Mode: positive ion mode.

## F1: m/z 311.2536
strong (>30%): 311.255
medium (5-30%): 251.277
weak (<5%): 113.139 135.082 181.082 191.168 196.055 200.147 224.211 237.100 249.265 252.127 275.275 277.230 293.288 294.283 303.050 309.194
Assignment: Tentative composition C17H36NaO3+. This ion alone may not settle the call. Retention time: 419 s.

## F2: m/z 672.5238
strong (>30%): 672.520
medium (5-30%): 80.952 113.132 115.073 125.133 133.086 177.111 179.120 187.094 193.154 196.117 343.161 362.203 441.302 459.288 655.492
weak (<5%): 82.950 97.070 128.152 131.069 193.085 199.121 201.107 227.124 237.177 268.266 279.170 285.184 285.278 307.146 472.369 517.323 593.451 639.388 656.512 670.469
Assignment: Tentative composition C34H74NO11+. Retention time: 430 s.

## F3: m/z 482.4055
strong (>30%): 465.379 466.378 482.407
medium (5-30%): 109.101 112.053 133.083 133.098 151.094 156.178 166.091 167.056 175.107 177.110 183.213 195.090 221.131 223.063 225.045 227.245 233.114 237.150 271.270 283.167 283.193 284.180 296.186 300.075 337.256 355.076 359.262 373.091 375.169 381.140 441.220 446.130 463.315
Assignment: Composition C25H56NO7+; not identified further. A better scan would help confirm this. Retention time: 416 s.

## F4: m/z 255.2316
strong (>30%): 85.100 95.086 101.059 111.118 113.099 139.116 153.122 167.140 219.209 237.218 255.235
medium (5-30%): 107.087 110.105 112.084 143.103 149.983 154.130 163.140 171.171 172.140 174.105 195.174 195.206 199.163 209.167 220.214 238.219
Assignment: C16H31O2+; most likely C16H30O2 as [M+H]+. No structure assigned. Retention time: 427 s.

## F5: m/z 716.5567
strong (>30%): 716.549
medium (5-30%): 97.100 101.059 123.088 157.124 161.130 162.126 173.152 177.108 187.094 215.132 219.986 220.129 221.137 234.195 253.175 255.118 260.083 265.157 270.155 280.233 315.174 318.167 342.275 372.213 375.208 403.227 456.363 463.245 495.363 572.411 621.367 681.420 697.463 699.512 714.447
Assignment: Tentative composition C36H78NO12+. A better scan would help confirm this. Retention time: 428 s.

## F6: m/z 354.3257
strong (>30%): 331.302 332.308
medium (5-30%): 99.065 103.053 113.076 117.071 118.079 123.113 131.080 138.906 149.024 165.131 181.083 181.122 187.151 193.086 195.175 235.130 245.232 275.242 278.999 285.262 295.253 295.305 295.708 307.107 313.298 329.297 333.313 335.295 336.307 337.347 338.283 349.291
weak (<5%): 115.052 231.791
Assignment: Low-mass fragments fit 131.080 C5H11N2O2+, 117.071 C9H9+, 99.065 C3H7N4+. Retention time: 420 s.

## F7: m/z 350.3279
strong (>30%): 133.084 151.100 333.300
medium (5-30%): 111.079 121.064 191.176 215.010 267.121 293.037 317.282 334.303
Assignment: Tentative composition C19H44NO4+. A better scan would help confirm this. Retention time: 419 s.

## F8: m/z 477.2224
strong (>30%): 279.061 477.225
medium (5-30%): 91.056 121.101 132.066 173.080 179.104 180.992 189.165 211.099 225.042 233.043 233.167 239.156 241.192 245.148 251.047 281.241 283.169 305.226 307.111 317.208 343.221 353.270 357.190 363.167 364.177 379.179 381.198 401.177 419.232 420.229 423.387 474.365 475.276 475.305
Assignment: Low-mass fragments fit 132.066 C5H10NO3+, 121.101 C9H13+. Retention time: 428 s.

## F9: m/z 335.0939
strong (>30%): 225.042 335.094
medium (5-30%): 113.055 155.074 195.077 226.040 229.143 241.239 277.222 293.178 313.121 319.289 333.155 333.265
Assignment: Reads as siloxane background ion. A better scan would help confirm this. Retention time: 426 s.

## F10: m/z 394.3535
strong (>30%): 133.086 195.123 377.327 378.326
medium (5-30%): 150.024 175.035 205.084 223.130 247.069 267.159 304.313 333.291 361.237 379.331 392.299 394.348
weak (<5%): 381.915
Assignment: C21H48NO5+; most likely C21H44O5 as [M+NH4]+. No structure assigned. Class: Organooxygen compounds. A better scan would help confirm this. Retention time: 417 s.
Structure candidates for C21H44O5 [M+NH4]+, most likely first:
  2-[2-[2-(2-tridecoxyethoxy)ethoxy]ethoxy]ethanol, CCCCCCCCCCCCCOCCOCCOCCOCCO (0.21)
  2-[2-[2-[2-(11-methyldodecoxy)ethoxy]ethoxy]ethoxy]ethanol, CC(C)CCCCCCCCCCOCCOCCOCCOCCO (0.09)
  CCCCCCCCCC(C)CCOCCOCCOCCOCCO (in silico) (0.03)
  not listed (0.67)
Peak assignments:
  195.123 C8H19O5+
  377.327 C21H45O5+ loss of NH3
  394.348 C21H48NO5+ (precursor)

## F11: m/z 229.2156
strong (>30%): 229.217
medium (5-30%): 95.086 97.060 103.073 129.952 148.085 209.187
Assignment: Composition C14H29O2+; not identified further. Retention time: 415 s.

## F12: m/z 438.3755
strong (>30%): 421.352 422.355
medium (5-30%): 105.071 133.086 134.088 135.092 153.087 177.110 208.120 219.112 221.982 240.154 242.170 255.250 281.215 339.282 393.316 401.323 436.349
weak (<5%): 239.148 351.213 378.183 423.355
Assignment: C23H52NO6+; most likely C23H48O6 as [M+NH4]+. No structure assigned. A better scan would help confirm this. Retention time: 417 s.
Structure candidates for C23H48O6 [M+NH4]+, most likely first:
  2-[2-[2-[2-(2-tridecoxyethoxy)ethoxy]ethoxy]ethoxy]ethanol, CCCCCCCCCCCCCOCCOCCOCCOCCOCCO (0.10)
  CC(C)CCCCCCCCCCOCCOCCOCCOCCOCCO (0.03)
  not listed (0.87)
Peak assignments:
  105.071 C8H9+
  239.148 C10H23O6+
  421.352 C23H49O6+ loss of NH3

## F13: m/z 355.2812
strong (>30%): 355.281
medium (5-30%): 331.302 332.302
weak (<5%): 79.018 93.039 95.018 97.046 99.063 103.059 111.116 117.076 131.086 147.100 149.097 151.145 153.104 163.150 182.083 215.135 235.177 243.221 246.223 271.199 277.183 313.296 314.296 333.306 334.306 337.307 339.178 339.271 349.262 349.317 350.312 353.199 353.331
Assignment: Tentative composition C21H39O4+. A better scan would help confirm this. Retention time: 418 s.

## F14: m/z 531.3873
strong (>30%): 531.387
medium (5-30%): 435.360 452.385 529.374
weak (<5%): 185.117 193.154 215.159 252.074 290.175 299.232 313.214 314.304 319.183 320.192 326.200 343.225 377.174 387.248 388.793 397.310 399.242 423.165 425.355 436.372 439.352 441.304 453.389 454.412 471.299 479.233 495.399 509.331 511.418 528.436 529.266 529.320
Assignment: Tentative composition C27H56NaO8+. This ion alone may not settle the call. Retention time: 415 s.

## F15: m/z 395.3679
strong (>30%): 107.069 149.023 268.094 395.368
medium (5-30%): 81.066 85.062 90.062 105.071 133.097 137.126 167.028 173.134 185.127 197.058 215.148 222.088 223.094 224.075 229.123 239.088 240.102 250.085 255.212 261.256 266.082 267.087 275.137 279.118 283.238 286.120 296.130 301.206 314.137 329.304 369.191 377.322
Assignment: Tentative composition C29H47+. A better scan would help confirm this. Much of the strong signal is not assigned to this ion. Retention time: 424 s.

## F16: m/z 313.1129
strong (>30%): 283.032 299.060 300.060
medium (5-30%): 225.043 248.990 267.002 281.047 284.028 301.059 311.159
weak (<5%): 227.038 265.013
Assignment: Reads as siloxane background ion. Retention time: 427 s.

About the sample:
Species: Homo sapiens
Acquired on: maXis
Preparation in this study: Skin swabs extracted and analysed by untargeted LC-MS/MS on a maXis QTOF instrument.
Material: skin swab
Clinical group: psoriasis
Project: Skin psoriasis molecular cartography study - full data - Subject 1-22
